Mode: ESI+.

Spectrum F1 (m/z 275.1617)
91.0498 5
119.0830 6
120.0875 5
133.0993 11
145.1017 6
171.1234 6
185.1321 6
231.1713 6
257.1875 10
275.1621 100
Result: Tentative composition C15H24NaO3+. Elutes at 462 s.

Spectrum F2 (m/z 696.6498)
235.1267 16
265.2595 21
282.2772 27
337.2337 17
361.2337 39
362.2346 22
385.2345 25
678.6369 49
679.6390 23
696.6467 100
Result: Tentative composition C43H86NO5+. Elutes at 472 s.

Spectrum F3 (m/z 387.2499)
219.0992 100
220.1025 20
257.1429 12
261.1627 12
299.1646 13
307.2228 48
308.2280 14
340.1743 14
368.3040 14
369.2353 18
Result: Tentative composition C22H36NaO4+. Elutes at 498 s.
Annotated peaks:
- 307.2228 C17H32NaO3+ (loss of C5H4O)
- 299.1646 C17H24NaO3+ (loss of C5H12O)
Chance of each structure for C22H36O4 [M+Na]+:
- Ciprostene (calcium salt), CCCCCC(O)C=CC1C(O)CC2(C)CC(=CCCCC(=O)O)CC12 0.24
- none of these 0.76

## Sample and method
Source: Cyanobacteria
Mass spectrometer: maXis
Preparation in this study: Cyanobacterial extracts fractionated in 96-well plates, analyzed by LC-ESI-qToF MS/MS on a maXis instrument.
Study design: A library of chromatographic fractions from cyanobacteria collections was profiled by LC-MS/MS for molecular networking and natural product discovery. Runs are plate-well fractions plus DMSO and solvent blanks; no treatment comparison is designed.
Method: LC-ESI-qToF MS/MS, maXis
Dataset: Cyanobacteria
